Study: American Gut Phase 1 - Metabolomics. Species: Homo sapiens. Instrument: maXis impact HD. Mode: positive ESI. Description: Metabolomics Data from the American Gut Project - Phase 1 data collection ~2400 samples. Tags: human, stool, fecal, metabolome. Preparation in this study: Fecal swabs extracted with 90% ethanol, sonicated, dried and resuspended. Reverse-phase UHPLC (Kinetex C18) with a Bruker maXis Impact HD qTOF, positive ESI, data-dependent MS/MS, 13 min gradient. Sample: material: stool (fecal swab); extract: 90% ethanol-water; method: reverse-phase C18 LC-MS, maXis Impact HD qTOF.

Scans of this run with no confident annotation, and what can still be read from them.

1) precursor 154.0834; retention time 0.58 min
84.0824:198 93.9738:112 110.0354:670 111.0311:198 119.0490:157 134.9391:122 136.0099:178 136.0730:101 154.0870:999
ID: Ion formula probably C6H13NNaO2+. Another ion of the same compound would help confirm this.

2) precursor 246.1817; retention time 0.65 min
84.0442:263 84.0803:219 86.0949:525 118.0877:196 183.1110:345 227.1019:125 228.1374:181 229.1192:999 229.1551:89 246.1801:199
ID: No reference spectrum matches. No formula scored well. By mass alone: 84.0803 C5H10N+, 84.0442 C4H6NO+.

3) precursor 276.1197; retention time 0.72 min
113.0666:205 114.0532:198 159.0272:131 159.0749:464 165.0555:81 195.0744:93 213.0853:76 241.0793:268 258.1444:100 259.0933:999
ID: Ion C10H18N3O6+, likely [M+H]+ of C10H17N3O6; structure open.

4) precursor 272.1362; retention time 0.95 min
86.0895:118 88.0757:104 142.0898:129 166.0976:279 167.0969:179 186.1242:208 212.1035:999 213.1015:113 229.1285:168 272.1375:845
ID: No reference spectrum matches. No formula scored well. Mass differences fit HNCO to 229.1285. By mass alone: 88.0757 C4H10NO+.

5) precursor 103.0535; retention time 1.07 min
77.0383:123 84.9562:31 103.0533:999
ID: Ion formula C8H7+; adduct and structure open. A better scan would help confirm this. Confidence 0.98.
Peak formulas, by exact mass: 77.0383: C6H5+ (C2H2 lost); 103.0533: precursor

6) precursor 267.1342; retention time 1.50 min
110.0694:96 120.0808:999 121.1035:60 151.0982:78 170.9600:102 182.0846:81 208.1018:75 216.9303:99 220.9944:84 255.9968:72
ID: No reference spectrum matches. Formula candidates: C13H19N2O4+ (37% of fragment height). By mass alone: 120.0808 C8H10N+.

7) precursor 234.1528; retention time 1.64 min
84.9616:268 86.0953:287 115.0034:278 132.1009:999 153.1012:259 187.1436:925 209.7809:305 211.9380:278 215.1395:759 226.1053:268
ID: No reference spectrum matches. No formula scored well. By mass alone: 86.0953 C5H12N+.

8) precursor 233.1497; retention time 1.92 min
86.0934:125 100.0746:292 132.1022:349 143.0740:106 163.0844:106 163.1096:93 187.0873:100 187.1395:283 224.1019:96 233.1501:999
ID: Ion C10H21N2O4+, likely [M+H]+ of C10H20N2O4; structure open.

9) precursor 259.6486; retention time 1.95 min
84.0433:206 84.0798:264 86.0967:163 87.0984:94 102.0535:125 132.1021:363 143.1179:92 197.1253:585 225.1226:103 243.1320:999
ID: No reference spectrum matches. No formula scored well.

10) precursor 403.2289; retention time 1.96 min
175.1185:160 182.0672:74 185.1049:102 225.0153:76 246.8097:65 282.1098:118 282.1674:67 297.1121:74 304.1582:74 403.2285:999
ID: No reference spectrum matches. No formula scored well.

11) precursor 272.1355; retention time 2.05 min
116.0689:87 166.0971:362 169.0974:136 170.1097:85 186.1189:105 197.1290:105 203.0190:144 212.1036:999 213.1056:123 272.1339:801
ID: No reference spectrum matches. No formula scored well.

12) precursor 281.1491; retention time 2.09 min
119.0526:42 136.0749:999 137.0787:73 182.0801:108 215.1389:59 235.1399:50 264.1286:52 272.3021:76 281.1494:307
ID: [M+H]+ of C14H20N2O4; a weak lead is Tyrosyl-Valine, CC(C)C(NC(=O)C(N)Cc1ccc(O)cc1)C(=O)O or something close to it. Confidence 0.58.
Peak formulas, by exact mass: 136.0749: C8H10NO+; 182.0801: C9H12NO3+ (C5H9NO lost); 215.1389: C10H19N2O3+ (C4H2O lost); 281.1494: precursor
Structure candidates for C14H20N2O4 [M+H]+, most likely first: Tyrosyl-Valine, CC(C)C(NC(=O)C(N)Cc1ccc(O)cc1)C(=O)O, p=0.10; CCCC(NC(=O)C(N)Cc1ccc(O)cc1)C(=O)O (in silico), p=0.04; none of these, p=0.86

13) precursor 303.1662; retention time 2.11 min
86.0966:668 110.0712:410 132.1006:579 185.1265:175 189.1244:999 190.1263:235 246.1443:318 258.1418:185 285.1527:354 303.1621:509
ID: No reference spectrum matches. Formula candidates: C12H23N4O5+ (54% of fragment height). By mass alone: 86.0966 C5H12N+.

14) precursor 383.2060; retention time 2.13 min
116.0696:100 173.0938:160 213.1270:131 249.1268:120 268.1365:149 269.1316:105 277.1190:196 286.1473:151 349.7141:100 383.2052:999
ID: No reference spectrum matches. No formula scored well. By mass alone: 116.0696 C5H10NO2+.

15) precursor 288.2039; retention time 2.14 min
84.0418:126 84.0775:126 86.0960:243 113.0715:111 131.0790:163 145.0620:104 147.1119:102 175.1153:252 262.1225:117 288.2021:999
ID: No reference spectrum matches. No formula scored well. By mass alone: 147.1119 C6H15N2O2+, 113.0715 C5H9N2O+, 86.0960 C5H12N+.

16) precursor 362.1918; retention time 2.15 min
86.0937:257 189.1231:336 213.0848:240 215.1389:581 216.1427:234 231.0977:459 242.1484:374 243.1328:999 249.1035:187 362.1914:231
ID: Ion formula probably C15H28N3O7+. Confidence 0.71.
Peak formulas, by exact mass: 189.1231: C8H17N2O3+; 215.1389: C10H19N2O3+; 231.0977: C9H15N2O5+; 242.1484: C11H20N3O3+; 243.1328: C11H19N2O4+; 362.1914: precursor
Structure candidates for C15H27N3O7 [M+H]+, most likely first: Leu-Glu-Thr, CC(C)CC(N)C(=O)NC(CCC(=O)O)C(=O)NC(C(=O)O)C(C)O, p=0.15; Ile-Glu-Thr, CCC(C)C(N)C(=O)NC(CCC(=O)O)C(=O)NC(C(=O)O)C(C)O, p=0.09; none of these, p=0.76

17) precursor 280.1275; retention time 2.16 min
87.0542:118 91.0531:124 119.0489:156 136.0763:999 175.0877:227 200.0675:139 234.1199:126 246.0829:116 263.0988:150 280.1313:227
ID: Ion formula probably C13H18N3O4+. A better scan would help confirm this.

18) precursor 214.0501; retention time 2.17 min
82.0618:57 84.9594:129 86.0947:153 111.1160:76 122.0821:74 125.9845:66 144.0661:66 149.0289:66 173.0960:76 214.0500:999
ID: Ion formula C7H13NNaO3S+; adduct and structure open. Another ion of the same compound would help confirm this.

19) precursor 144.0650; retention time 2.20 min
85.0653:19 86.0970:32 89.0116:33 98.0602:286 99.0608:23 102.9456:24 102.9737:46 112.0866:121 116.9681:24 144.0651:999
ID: Ion C6H10NO3+, likely [M+H]+ of C6H9NO3; structure open. A better scan would help confirm this. Confidence 0.84.
Peak formulas, by exact mass: 85.0653: C5H9O+ (CHNO2 lost); 98.0602: C5H8NO+ (CH2O2 lost); 144.0651: precursor

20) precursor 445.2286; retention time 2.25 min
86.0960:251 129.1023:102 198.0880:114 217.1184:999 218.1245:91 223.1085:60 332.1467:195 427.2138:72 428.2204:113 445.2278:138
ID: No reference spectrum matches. No formula scored well. By mass alone: 129.1023 C6H13N2O+, 86.0960 C5H12N+.

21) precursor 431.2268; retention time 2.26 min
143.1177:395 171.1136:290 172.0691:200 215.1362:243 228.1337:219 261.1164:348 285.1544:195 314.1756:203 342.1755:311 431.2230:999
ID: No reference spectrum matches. No formula scored well. By mass alone: 143.1177 C7H15N2O+.

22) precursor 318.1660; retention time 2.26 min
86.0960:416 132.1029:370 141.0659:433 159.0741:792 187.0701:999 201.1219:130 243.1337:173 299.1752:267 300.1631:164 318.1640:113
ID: Ion formula probably C13H24N3O6+. A better scan would help confirm this. Confidence 0.65.
Peak formulas, by exact mass: 86.0960: C5H12N+; 141.0659: C6H9N2O2+; 187.0701: C7H11N2O4+; 201.1219: C9H17N2O3+; 243.1337: C11H19N2O4+ (C2H5NO2 lost); 318.1640: precursor
Structure candidates for C13H23N3O6 [M+H]+, most likely first: Asp-Ala-Leu, CC(C)CC(NC(=O)C(C)NC(=O)C(N)CC(=O)O)C(=O)O, p=0.11; Asp-Ala-Ile, CCC(C)C(NC(=O)C(C)NC(=O)C(N)CC(=O)O)C(=O)O, p=0.07; none of these, p=0.82

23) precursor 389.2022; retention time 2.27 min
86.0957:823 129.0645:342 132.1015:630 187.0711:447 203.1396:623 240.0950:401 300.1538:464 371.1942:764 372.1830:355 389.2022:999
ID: Ion formula probably C16H29N4O7+. Confidence 0.59.
Peak formulas, by exact mass: 86.0957: C5H12N+; 129.0645: C5H9N2O2+; 132.1015: C6H14NO2+; 187.0711: C7H11N2O4+; 203.1396: C9H19N2O3+; 300.1538: C13H22N3O5+ (C3H7NO2 lost); 389.2022: precursor

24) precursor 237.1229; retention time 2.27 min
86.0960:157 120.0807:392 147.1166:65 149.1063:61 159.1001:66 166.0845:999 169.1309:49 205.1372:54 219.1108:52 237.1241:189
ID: Ion C12H17N2O3+, likely [M+H]+ of C12H16N2O3; structure open. Much of the strong signal is not assigned to this ion.

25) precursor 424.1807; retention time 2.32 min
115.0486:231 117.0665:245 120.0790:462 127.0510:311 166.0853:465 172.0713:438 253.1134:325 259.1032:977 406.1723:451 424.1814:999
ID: Ion formula probably C18H26N5O7+. Confidence 0.58.
Peak formulas, by exact mass: 117.0665: C4H9N2O2+; 166.0853: C9H12NO2+; 172.0713: C6H10N3O3+; 253.1134: C7H17N4O6+; 259.1032: C9H15N4O5+; 406.1723: C18H24N5O6+ (H2O lost); 424.1814: precursor
Structure candidates for C18H25N5O7 [M+H]+, most likely first: NCC(=O)NCC(=O)NCC(=O)NC(CO)C(=O)NC(Cc1ccccc1)C(=O)O (in silico), p=0.11; none of these, p=0.89

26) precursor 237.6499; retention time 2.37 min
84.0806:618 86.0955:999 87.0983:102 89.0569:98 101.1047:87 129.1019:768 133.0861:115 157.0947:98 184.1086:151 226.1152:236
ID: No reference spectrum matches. No formula scored well.

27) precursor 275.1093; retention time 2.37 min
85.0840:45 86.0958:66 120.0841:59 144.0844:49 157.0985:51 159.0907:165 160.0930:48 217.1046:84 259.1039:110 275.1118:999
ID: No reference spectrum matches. No formula scored well. By mass alone: 86.0958 C5H12N+.

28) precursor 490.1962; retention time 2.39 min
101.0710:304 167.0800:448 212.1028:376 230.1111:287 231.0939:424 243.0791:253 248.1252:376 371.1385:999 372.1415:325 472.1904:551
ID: Ion formula probably C19H32N5O8S+. Confidence 0.59.
Peak formulas, by exact mass: 101.0710: C4H9N2O+; 212.1028: C9H14N3O3+; 230.1111: C15H18S+•

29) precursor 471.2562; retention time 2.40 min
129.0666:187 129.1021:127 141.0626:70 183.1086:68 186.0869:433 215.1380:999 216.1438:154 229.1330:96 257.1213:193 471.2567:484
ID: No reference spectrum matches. No formula scored well. By mass alone: 129.1021 C6H13N2O+.

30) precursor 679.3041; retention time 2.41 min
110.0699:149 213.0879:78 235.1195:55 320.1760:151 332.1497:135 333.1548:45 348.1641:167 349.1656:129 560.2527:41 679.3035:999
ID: Ion formula probably C27H51O19+. A better scan would help confirm this.
